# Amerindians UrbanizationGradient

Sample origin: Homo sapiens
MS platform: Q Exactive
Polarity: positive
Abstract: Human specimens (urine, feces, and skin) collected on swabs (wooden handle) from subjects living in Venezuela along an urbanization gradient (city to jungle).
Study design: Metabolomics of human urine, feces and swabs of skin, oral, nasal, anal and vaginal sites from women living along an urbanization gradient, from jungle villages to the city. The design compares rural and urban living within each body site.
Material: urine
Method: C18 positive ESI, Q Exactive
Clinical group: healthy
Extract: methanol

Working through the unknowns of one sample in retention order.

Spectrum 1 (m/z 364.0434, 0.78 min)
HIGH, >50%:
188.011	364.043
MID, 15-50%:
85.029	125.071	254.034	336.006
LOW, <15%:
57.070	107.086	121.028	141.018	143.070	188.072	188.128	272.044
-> Losses from the precursor: C6H8O6 to 188.011. Small ions: 143.070 C7H11O3+, 107.086 C8H11+, 85.029 C4H5O2+, 57.070 C4H9+.

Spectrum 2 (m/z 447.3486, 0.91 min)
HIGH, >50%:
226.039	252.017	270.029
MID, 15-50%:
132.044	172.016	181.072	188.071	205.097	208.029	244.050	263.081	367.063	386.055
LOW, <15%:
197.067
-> Best ion formula, uncertain: C28H47O4+. This scan alone may not settle the call. Much of the strong signal is not assigned to this ion.

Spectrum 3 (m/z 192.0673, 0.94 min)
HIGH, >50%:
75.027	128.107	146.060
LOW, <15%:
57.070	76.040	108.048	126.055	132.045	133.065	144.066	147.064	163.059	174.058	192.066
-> Assigned ions: 146.060 C9H8NO+, 132.045 C8H6NO+, 126.055 C6H8NO2+. C10H10NO3+; most likely C10H9NO3 as [M+H]+. No structure assigned. Much of the strong signal is not assigned to this ion.

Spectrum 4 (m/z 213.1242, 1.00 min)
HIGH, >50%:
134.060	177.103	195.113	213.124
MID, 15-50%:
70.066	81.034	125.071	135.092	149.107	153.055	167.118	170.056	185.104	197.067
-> Losses from the precursor: H2O to 195.113, 2 H2O to 177.103, CH2O2 to 167.118, CH2O2 + H2O to 149.107. C10H17N2O3+; most likely C10H16N2O3 as [M+H]+. No structure assigned. This scan alone may not settle the call.

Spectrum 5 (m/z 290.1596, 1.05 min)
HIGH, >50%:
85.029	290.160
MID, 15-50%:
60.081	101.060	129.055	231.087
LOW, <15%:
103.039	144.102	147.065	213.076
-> Losses from the precursor: C3H9N to 231.087. Peaks explained: 231.087 C10H15O6+, 129.055 C6H9O3+, 85.029 C4H5O2+. Tentatively the lipid CAR 6:1;O2 (C13H23NO6, [M+H]+).

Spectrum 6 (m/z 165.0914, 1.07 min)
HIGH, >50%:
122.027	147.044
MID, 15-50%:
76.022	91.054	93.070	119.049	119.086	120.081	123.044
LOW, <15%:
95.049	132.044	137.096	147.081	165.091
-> Losses from the precursor: CO to 137.096, C3H6 to 123.044, CH2O2 to 119.086, C2H6O to 119.049. Small ions: 123.044 C7H7O2+, 120.081 C8H10N+, 119.086 C9H11+, 93.070 C7H9+, 91.054 C7H7+. Possible markers: 120.081 (phenylalanine immonium), 91.054 (benzyl or tropylium).

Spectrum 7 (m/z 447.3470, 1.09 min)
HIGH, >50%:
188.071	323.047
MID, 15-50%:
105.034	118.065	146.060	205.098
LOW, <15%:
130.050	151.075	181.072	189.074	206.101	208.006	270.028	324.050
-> Best ion formula, uncertain: C28H47O4+. This scan alone may not settle the call. Much of the strong signal is not assigned to this ion.

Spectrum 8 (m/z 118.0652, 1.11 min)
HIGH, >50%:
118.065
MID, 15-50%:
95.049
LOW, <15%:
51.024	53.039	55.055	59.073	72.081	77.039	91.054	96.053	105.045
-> Fragment formulas: 91.054 C7H7+, 77.039 C6H5+, 53.039 C4H5+. Composition C8H8N+; not identified further.

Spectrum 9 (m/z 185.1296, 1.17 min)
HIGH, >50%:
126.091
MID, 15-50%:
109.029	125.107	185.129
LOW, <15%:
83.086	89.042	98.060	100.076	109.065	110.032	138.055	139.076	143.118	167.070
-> Losses from the precursor: C2H2O to 143.118, C2H4O2 to 125.107. Peaks explained: 143.118 C7H15N2O+, 126.091 C7H12NO+, 125.107 C7H13N2+. Tentatively N-[3-(2-oxopyrrolidin-1-yl)propyl]acetamide, CC(=O)NCCCN1CCCC1=O (C9H16N2O2, [M+H]+).
Structure candidates for C9H16N2O2 [M+H]+, most likely first: N-[3-(2-oxopyrrolidin-1-yl)propyl]acetamide, CC(=O)NCCCN1CCCC1=O, p=53% | not listed, p=47%

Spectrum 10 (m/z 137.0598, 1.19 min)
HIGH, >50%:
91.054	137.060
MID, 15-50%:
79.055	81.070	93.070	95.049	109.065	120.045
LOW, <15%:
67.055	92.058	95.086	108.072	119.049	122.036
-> Losses from the precursor: CO to 109.065, C2H2O to 95.049, CO2 to 93.070, CH2O2 to 91.054. Fragment formulas: 91.054 C7H7+, 81.070 C6H9+. C8H9O2+; most likely C8H8O2 as [M+H]+. No structure assigned.
Structure candidates for C8H8O2 [M+H]+, most likely first: 4-ethylcyclohexa-3,5-diene-1,2-dione, CCC1=CC(=O)C(=O)C=C1, p=5% | 3-ethylcyclohexa-3,5-diene-1,2-dione, CCC1=CC=CC(=O)C1=O, p=5% | 2,6-Dimethylbenzoquinone, CC1=CC(=O)C=C(C)C1=O, p=4% | not listed, p=86%

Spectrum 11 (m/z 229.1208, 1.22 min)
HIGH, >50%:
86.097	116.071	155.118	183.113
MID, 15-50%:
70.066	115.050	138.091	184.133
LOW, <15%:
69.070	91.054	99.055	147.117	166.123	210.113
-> Small ions: 147.117 C11H15+, 91.054 C7H7+, 86.097 C5H12N+, 70.066 C4H8N+, 69.070 C5H9+. Possible markers: 86.097 (leucine or isoleucine immonium), 70.066 (proline immonium).

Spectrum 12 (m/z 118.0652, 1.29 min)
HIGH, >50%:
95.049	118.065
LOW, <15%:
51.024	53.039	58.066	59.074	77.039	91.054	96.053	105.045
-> Peaks explained: 77.039 C6H5+, 53.039 C4H5+. Best ion formula, uncertain: C8H8N+.

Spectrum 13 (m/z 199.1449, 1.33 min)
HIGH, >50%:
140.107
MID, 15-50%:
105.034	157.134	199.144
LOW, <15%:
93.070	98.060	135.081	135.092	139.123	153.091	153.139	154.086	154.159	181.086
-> Losses from the precursor: C2H2O to 157.134, CH2O2 to 153.139. Fragment formulas: 157.134 C8H17N2O+, 140.107 C8H14NO+. C10H19N2O2+; most likely C10H18N2O2 as [M+H]+. No structure assigned.

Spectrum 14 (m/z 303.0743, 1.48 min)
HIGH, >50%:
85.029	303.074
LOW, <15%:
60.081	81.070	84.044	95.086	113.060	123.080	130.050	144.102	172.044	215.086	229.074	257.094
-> Likely Phenylacetylglutamine, NC(=O)CCC(NC(=O)Cc1ccccc1)C(=O)O (C13H16N2O4, [M+K]+). Likely class: Carboxylic acids and derivatives. Another ion of the same compound would help confirm this.

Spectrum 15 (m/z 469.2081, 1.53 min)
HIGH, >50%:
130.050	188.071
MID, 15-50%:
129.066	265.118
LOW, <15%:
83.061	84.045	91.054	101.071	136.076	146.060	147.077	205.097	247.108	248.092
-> Fragments: 265.118 C13H17N2O4+, 188.071 C11H10NO2+, 130.050 C5H8NO3+. Best ion formula, uncertain: C24H29N4O6+.

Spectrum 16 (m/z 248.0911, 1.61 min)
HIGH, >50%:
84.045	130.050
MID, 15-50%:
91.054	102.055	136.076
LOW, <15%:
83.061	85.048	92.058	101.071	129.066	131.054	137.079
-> Fragment formulas: 136.076 C8H10NO+, 130.050 C5H8NO3+, 102.055 C4H8NO2+, 91.054 C7H7+, 84.045 C4H6NO+. Tentatively N-Phenylacetylglutamic acid, O=C(O)CCC(NC(=O)Cc1ccccc1)C(=O)O or a related isomer (C13H15NO5, [M+H-H2O]+).
Structure candidates for C13H15NO5 [M+H-H2O]+, most likely first: N-Phenylacetylglutamic acid, O=C(O)CCC(NC(=O)Cc1ccccc1)C(=O)O, p=45% | not listed, p=55%

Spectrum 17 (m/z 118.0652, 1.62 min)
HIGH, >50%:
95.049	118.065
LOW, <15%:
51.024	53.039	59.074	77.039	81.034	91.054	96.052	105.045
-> Main product ions: 77.039 C6H5+, 53.039 C4H5+. Best ion formula, uncertain: C8H8N+.

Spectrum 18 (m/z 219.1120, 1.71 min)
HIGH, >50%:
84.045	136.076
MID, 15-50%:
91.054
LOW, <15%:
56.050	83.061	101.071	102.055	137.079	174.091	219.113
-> Fragment formulas: 136.076 C8H10NO+, 102.055 C4H8NO2+, 101.071 C4H9N2O+, 91.054 C7H7+, 84.045 C4H6NO+, 83.061 C4H7N2+. C12H15N2O2+; most likely C12H14N2O2 as [M+H]+. No structure assigned.

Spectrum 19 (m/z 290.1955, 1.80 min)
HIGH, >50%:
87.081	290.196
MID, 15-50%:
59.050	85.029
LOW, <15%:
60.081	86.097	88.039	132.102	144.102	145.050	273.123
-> Tentatively the lipid CAR 7:0;O (C14H27NO5, [M+H]+). This scan alone may not settle the call.

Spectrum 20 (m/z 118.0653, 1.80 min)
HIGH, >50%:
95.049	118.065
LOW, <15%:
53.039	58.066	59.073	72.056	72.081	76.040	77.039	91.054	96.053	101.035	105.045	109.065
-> Losses from the precursor: HCN to 91.054. Assigned ions: 91.054 C7H7+, 77.039 C6H5+, 53.039 C4H5+. Composition C8H8N+; not identified further.

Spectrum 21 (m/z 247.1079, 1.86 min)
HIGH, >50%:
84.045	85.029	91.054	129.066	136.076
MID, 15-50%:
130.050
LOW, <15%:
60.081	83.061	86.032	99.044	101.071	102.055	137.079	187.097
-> Fragment formulas: 136.076 C8H10NO+, 91.054 C7H7+, 85.029 C4H5O2+, 84.045 C4H6NO+. Likely Phenylacetylglutamine, NC(=O)CCC(NC(=O)Cc1ccccc1)C(=O)O (C13H16N2O4, [M+H-H2O]+).
Structure candidates, most likely first: Phenylacetylglutamine, NC(=O)CCC(NC(=O)Cc1ccccc1)C(=O)O as [M+H-H2O]+, p=90% | Antineoplaston A10, O=C1CCC(NC(=O)Cc2ccccc2)C(=O)N1 as [M+H]+, p=7% | not listed, p=3%

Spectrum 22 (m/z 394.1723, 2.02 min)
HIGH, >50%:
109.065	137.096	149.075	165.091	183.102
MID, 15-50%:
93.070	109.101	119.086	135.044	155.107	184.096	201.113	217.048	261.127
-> Small ions: 155.107 C9H15O2+, 137.096 C9H13O+, 109.101 C8H13+, 109.065 C7H9O+, 93.070 C7H9+.

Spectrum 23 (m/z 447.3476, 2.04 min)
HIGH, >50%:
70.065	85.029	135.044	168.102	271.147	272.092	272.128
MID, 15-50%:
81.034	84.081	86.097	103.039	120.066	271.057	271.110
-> Small ions: 120.066 C4H10NO3+, 86.097 C5H12N+, 85.029 C4H5O2+, 81.034 C5H5O+, 70.065 C4H8N+. Possible markers: 86.097 (leucine or isoleucine immonium), 70.065 (proline immonium).

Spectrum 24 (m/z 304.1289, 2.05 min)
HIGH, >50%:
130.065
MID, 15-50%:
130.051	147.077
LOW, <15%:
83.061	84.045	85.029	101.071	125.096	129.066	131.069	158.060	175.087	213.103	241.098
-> Peaks explained: 130.065 C9H8N+, 130.051 C5H8NO3+. Likely indol-3-ylacetylglutamine, NC(=O)CCC(NC(=O)Cc1c[nH]c2ccccc12)C(=O)O (C15H17N3O4, [M+H]+).
Structure candidates for C15H17N3O4 [M+H]+, most likely first: indol-3-ylacetylglutamine, NC(=O)CCC(NC(=O)Cc1c[nH]c2ccccc12)C(=O)O, p=72% | not listed, p=28%

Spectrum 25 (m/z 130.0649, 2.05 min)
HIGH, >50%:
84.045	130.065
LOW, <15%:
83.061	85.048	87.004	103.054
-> Best ion formula, uncertain: C9H8N+. May be an in-source fragment.

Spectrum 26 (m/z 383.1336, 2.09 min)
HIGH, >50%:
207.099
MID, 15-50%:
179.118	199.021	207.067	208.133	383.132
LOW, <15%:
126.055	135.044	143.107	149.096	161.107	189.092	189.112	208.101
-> C16H24NaO9+; most likely C16H24O9 as [M+Na]+. No structure assigned. This scan alone may not settle the call.
Structure candidates for C16H24O9 [M+Na]+, most likely first: CC(=CC1C(C(=O)OC2OC(C(=O)O)C(O)C(O)C2O)C1(C)C)CO, p=10% | not listed, p=90%

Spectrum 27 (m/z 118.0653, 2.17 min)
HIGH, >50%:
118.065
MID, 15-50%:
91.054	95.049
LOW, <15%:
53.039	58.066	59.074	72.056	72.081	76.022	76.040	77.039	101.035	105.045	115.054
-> Losses from the precursor: HCN to 91.054. Peaks explained: 91.054 C7H7+, 77.039 C6H5+, 53.039 C4H5+. Composition C8H8N+; not identified further. May be an in-source fragment.

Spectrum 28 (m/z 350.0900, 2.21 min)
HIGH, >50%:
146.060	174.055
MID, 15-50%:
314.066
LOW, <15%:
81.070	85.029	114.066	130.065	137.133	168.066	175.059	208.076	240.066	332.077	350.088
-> Small ions: 137.133 C10H17+, 130.065 C9H8N+, 114.066 C4H8N3O+, 85.029 C4H5O2+, 81.070 C6H9+. Candidate ion formulas, none certain: C16H17ClN3O4+, score 0.28; C17H12N5O4+, score 0.09.

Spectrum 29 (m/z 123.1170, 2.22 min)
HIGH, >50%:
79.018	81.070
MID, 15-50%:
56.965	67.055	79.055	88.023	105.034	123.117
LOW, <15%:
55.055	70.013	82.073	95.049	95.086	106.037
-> Losses from the precursor: C2H4 to 95.086, C3H6 to 81.070, C4H8 to 67.055. Best ion formula, uncertain: C9H15+. May be an in-source fragment.
